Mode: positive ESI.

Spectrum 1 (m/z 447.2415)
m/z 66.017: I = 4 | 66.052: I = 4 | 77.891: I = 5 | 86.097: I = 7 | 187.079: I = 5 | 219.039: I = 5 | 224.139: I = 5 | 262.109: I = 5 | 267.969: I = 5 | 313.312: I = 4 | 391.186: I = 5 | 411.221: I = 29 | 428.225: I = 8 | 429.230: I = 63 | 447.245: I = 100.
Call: Losses from the precursor: 2 H2O to 411.221. By mass alone: 86.097 C5H12N+. Observed at 4.5 min.

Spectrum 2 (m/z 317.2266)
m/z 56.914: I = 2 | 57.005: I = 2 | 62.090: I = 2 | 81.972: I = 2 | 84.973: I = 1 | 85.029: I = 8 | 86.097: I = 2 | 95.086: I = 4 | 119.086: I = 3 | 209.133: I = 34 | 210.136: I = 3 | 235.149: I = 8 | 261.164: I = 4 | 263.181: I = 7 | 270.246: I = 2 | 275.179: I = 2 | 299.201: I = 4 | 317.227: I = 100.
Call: Ion formula probably C24H29+. (p = 0.83). Observed at 4.6 min.
Peak assignments: 317.227 = C24H29+ precursor | 275.179 = C21H23+ (C3H6 lost) | 263.181 = C20H23+ (C4H6 lost) | 261.164 = C20H21+ (C4H8 lost) | 235.149 = C18H19+ (C6H10 lost) | 209.133 = C16H17+ (C8H12 lost) | 119.086 = C9H11+ (C15H18 lost) | 95.086 = C7H11+

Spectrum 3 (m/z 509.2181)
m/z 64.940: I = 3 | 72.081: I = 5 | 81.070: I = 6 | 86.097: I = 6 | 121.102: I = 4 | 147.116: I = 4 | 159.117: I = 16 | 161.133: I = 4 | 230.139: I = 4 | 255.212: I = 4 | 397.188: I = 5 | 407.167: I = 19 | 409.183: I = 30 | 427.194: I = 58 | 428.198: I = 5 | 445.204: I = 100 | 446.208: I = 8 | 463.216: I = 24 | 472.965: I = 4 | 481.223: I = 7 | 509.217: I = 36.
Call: Losses from the precursor: CH2O2 + H2O to 445.204. By mass alone: 159.117 C12H15+, 86.097 C5H12N+, 81.070 C6H9+, 72.081 C4H10N+. Candidate ion formulas, none certain: C30H29N4O4+ (score 0.27, explains 83%). Observed at 4.6 min.

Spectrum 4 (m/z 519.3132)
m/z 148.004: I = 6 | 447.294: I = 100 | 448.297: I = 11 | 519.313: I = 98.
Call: Tentatively CCCCCCCOCCOCCOCCOCCOCCOCCOCCOCCC(=O)O (C24H48O10, [M+Na]+). A better scan would help confirm this. (p = 0.58). Observed at 4.6 min.
Peak assignments: 519.313 = C24H48NaO10+ precursor | 447.294 = C21H44NaO8+ (C3H4O2 lost)
Candidates for C24H48O10 [M+Na]+, with the chance of each: CCCCCCCOCCOCCOCCOCCOCCOCCOCCOCCC(=O)O 58% | something else 42%

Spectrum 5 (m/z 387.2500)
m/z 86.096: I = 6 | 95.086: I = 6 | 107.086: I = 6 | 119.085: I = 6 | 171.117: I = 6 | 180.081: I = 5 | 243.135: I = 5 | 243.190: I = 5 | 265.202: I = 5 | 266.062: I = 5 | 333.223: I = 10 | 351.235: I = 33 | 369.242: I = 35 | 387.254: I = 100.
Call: By mass alone: 171.117 C13H15+, 119.085 C9H11+, 107.086 C8H11+, 95.086 C7H11+, 86.096 C5H12N+. Possible markers: 86.096 (leucine or isoleucine immonium). Observed at 4.4 min.

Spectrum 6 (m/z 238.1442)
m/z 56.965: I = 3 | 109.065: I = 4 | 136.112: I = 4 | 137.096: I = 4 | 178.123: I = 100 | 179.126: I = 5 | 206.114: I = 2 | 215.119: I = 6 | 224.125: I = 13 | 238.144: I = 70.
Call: Ion C13H20NO3+, likely [M+H]+ of C13H19NO3; structure open. (p = 0.83). Observed at 4.6 min.
Peak assignments: 238.144 = C13H20NO3+ precursor | 178.123 = C11H16NO+ (C2H4O2 lost) | 136.112 = C9H14N+ (C4H6O3 lost)

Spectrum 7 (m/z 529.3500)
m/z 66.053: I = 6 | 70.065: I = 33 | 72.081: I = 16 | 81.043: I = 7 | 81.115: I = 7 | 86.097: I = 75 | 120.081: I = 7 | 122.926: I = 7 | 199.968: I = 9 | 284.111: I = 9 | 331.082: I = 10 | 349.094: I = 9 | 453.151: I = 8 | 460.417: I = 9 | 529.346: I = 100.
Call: By mass alone: 120.081 C8H10N+, 86.097 C5H12N+, 72.081 C4H10N+, 70.065 C4H8N+. Possible markers: 86.097 (leucine or isoleucine immonium), 70.065 (proline immonium). Observed at 4.4 min.

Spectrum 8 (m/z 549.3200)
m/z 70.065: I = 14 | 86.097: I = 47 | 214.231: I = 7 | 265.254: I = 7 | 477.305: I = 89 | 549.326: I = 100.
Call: By mass alone: 86.097 C5H12N+, 70.065 C4H8N+. Possible markers: 86.097 (leucine or isoleucine immonium), 70.065 (proline immonium). Observed at 4.4 min.

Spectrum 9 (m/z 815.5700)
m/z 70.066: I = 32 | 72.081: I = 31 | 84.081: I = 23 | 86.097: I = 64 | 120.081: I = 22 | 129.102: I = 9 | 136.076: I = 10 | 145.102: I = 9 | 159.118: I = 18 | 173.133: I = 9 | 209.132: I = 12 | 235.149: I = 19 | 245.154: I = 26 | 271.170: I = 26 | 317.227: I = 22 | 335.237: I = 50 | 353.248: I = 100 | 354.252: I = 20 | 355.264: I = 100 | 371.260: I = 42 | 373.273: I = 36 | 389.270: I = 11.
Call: By mass alone: 173.133 C13H17+, 159.118 C12H15+, 145.102 C11H13+, 136.076 C8H10NO+, 120.081 C8H10N+, 86.097 C5H12N+, 84.081 C5H10N+, 72.081 C4H10N+, 70.066 C4H8N+. Possible markers: 120.081 (phenylalanine immonium), 86.097 (leucine or isoleucine immonium), 84.081 (lysine or pipecolate immonium). Observed at 4.5 min.

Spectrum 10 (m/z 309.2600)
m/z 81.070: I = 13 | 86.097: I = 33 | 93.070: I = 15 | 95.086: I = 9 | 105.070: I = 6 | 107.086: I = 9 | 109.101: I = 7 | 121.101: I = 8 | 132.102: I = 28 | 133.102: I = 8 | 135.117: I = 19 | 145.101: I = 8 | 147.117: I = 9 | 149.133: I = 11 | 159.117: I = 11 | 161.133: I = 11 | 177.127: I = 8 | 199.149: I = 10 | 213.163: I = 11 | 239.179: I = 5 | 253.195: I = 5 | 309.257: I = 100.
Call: By mass alone: 149.133 C11H17+, 135.117 C10H15+, 133.102 C10H13+, 121.101 C9H13+, 109.101 C8H13+, 107.086 C8H11+, 105.070 C8H9+, 95.086 C7H11+, 93.070 C7H9+, 86.097 C5H12N+, 81.070 C6H9+. Possible markers: 86.097 (leucine or isoleucine immonium). Observed at 4.5 min.

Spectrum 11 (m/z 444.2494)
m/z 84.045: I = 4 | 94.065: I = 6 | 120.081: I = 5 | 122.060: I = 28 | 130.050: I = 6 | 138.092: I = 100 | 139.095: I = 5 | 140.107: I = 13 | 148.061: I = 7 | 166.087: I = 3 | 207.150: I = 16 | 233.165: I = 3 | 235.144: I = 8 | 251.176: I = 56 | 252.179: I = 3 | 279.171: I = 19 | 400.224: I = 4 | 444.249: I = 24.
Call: Ion formula probably C24H34N3O5+. This ion alone may not settle the call. (p = 0.59). Observed at 4.6 min.
Peak assignments: 444.249 = C24H34N3O5+ precursor | 279.171 = C15H23N2O3+ (C9H11NO2 lost) | 251.176 = C14H23N2O2+ (C10H11NO3 lost) | 235.144 = C13H19N2O2+ | 207.150 = C12H19N2O+ | 148.061 = C5H10NO4+ | 140.107 = C8H14NO+ | 138.092 = C8H12NO+ | 130.050 = C5H8NO3+ | 122.060 = C7H8NO+ | 120.081 = C8H10N+ | 94.065 = C6H8N+

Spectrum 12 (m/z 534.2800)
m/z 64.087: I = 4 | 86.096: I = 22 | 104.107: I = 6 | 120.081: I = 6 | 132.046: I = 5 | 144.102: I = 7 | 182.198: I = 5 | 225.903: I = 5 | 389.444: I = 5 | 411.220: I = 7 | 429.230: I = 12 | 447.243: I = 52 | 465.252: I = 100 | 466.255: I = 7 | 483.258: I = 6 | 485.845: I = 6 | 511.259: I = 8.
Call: By mass alone: 144.102 C7H14NO2+, 120.081 C8H10N+, 104.107 C5H14NO+, 86.096 C5H12N+. Possible markers: 86.096 (leucine or isoleucine immonium). Observed at 4.7 min.

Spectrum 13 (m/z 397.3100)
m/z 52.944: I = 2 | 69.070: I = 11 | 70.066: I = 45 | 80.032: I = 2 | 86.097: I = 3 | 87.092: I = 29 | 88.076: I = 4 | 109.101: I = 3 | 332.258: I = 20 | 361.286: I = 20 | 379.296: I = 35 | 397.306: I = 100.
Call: By mass alone: 109.101 C8H13+, 88.076 C4H10NO+, 87.092 C4H11N2+, 86.097 C5H12N+, 70.066 C4H8N+, 69.070 C5H9+. Possible markers: 70.066 (proline immonium). Observed at 4.7 min.

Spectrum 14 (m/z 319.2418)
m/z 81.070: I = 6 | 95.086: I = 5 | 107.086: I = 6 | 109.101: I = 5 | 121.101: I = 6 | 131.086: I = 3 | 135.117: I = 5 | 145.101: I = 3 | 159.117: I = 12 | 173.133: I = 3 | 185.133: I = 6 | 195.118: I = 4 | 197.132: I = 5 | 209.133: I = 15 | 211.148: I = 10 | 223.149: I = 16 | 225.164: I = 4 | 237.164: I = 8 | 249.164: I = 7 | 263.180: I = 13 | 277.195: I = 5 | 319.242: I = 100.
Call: Ion formula probably C24H31+. A better scan would help confirm this. (p = 0.74). Observed at 4.4 min.
Peak assignments: 319.242 = C24H31+ precursor | 277.195 = C21H25+ (C3H6 lost) | 263.180 = C20H23+ (C4H8 lost) | 249.164 = C19H21+ (C5H10 lost) | 237.164 = C18H21+ (C6H10 lost) | 225.164 = C17H21+ (C7H10 lost) | 223.149 = C17H19+ (C7H12 lost) | 211.148 = C16H19+ (C8H12 lost) | 209.133 = C16H17+ (C8H14 lost) | 197.132 = C15H17+ (C9H14 lost) | 195.118 = C15H15+ (C9H16 lost) | 185.133 = C14H17+ (C10H14 lost) | 173.133 = C13H17+ (C11H14 lost) | 159.117 = C12H15+ (C12H16 lost) | 145.101 = C11H13+ (C13H18 lost) | 135.117 = C10H15+ (C14H16 lost) | 131.086 = C10H11+ (C14H20 lost) | 121.101 = C9H13+ (C15H18 lost) | 109.101 = C8H13+ | 107.086 = C8H11+ | 95.086 = C7H11+ | 81.070 = C6H9+

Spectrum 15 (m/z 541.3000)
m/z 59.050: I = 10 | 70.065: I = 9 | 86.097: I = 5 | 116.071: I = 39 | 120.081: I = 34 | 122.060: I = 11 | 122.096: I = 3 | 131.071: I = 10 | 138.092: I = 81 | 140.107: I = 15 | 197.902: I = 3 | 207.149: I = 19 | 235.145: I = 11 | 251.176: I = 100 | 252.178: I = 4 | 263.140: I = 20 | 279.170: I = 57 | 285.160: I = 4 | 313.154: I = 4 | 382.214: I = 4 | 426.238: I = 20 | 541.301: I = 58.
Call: Ion C29H41N4O6+, likely [M+H]+ of C29H40N4O6; structure open. (p = 0.74). Observed at 4.6 min.
Peak assignments: 541.301 = C29H41N4O6+ precursor | 426.238 = C24H32N3O4+ (C5H9NO2 lost) | 279.170 = C15H23N2O3+ | 263.140 = C14H19N2O3+ | 251.176 = C14H23N2O2+ | 235.145 = C13H19N2O2+ | 207.149 = C12H19N2O+ | 140.107 = C8H14NO+ | 138.092 = C8H12NO+ | 131.071 = C6H11O3+ | 122.060 = C7H8NO+ | 120.081 = C8H10N+ | 116.071 = C5H10NO2+ | 86.097 = C5H12N+ | 70.065 = C4H8N+ | 59.050 = C3H7O+

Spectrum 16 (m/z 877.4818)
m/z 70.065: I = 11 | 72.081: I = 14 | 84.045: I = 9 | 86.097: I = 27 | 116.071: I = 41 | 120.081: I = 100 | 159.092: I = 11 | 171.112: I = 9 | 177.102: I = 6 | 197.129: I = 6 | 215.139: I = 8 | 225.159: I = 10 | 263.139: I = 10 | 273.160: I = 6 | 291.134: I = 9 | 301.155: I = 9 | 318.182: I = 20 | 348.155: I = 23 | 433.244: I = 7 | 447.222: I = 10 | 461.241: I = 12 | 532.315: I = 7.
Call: By mass alone: 159.092 C10H11N2+, 120.081 C8H10N+, 116.071 C5H10NO2+, 86.097 C5H12N+, 84.045 C4H6NO+, 72.081 C4H10N+, 70.065 C4H8N+. Possible markers: 120.081 (phenylalanine immonium), 86.097 (leucine or isoleucine immonium). Observed at 4.4 min.

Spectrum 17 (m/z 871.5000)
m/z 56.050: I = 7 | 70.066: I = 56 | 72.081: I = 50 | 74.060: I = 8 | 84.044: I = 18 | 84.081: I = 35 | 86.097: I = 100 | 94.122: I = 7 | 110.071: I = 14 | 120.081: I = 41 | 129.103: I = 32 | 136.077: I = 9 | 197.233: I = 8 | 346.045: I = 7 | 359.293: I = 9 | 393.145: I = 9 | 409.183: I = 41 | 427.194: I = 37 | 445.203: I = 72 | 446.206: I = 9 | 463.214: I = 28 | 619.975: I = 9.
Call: By mass alone: 136.077 C8H10NO+, 129.103 C6H13N2O+, 120.081 C8H10N+, 110.071 C5H8N3+, 86.097 C5H12N+, 84.081 C5H10N+, 84.044 C4H6NO+, 74.060 C3H8NO+, 72.081 C4H10N+, 70.066 C4H8N+, 56.050 C3H6N+. Possible markers: 120.081 (phenylalanine immonium), 86.097 (leucine or isoleucine immonium), 84.081 (lysine or pipecolate immonium). Observed at 4.5 min.

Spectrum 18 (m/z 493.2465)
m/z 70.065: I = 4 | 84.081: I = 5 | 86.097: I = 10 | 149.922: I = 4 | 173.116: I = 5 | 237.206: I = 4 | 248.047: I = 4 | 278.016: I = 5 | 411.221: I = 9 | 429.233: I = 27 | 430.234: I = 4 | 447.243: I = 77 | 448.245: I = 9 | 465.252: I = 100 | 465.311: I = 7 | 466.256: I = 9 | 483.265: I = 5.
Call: Losses from the precursor: CO to 465.252, CH2O2 to 447.243. By mass alone: 86.097 C5H12N+, 84.081 C5H10N+. Candidate ion formulas, none certain: C30H34N2NaO3+ (score 0.13, explains 67%). Observed at 4.5 min.

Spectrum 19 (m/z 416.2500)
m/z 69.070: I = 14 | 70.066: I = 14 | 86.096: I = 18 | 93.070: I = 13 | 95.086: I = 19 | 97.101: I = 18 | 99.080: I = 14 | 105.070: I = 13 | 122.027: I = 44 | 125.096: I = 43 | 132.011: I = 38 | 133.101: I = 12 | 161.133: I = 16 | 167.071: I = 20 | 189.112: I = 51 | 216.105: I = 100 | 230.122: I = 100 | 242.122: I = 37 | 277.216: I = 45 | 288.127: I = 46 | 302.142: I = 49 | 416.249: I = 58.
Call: By mass alone: 161.133 C12H17+, 133.101 C10H13+, 125.096 C8H13O+, 105.070 C8H9+, 97.101 C7H13+, 95.086 C7H11+, 93.070 C7H9+, 86.096 C5H12N+, 70.066 C4H8N+, 69.070 C5H9+. Possible markers: 86.096 (leucine or isoleucine immonium). Observed at 4.5 min.

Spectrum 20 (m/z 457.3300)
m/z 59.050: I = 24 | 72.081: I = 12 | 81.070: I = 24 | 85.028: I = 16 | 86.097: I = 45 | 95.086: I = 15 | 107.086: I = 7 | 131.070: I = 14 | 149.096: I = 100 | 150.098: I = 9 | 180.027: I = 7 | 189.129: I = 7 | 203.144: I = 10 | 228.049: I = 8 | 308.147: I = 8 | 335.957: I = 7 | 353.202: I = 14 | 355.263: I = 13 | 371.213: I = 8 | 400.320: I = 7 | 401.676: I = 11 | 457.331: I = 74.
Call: By mass alone: 149.096 C10H13O+, 131.070 C6H11O3+, 107.086 C8H11+, 95.086 C7H11+, 86.097 C5H12N+, 85.028 C4H5O2+, 81.070 C6H9+, 72.081 C4H10N+, 59.050 C3H7O+. Possible markers: 86.097 (leucine or isoleucine immonium). Observed at 4.4 min.

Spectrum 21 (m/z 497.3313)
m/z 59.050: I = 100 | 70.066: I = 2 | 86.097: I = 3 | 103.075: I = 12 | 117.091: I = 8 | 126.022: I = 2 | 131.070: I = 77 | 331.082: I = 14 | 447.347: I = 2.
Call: Ion C24H49O10+, likely [M+H]+ of C24H48O10; structure open. (p = 0.82). Observed at 4.6 min.
Peak assignments: 131.070 = C6H11O3+ | 117.091 = C6H13O2+ | 103.075 = C5H11O2+ | 59.050 = C3H7O+
Candidates for C24H48O10 [M+H]+, with the chance of each: CC(O)COC(C)COC(C)COC(C)COC(C)COC(C)COC(C)COC(C)C(=O)O (in silico) 18% | CC(O)COC(C)COC(C)COC(C)C(=O)OC(C)COC(C)COC(C)COC(C)CO 5% | CC(O)COC(C)COC(C)COC(C)COC(C)COC(C)COC(C)COCCC(=O)O 4% | something else 73%

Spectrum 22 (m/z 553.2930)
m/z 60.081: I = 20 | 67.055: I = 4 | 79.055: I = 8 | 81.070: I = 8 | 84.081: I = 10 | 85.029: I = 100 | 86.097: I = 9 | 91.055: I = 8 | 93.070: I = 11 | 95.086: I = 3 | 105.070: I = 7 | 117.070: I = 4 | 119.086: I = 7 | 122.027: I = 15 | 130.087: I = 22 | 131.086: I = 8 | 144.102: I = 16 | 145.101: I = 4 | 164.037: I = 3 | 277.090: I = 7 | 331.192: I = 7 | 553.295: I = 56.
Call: By mass alone: 144.102 C7H14NO2+, 131.086 C10H11+, 130.087 C6H12NO2+, 119.086 C9H11+, 105.070 C8H9+, 93.070 C7H9+, 91.055 C7H7+, 86.097 C5H12N+, 85.029 C4H5O2+, 84.081 C5H10N+, 81.070 C6H9+, 79.055 C6H7+, 60.081 C3H10N+. Possible markers: 85.029 (the acylcarnitine marker). Candidate ion formulas, none certain: C28H45N2O7S+ (score 0.08, explains 100%). Observed at 4.6 min.

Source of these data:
Species: Mus musculus
MS platform: Q Exactive
Material: colon
Method: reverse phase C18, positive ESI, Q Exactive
Extract: methanol-water (1:1)
Study: ABX 3D Mouse Plates 1-16
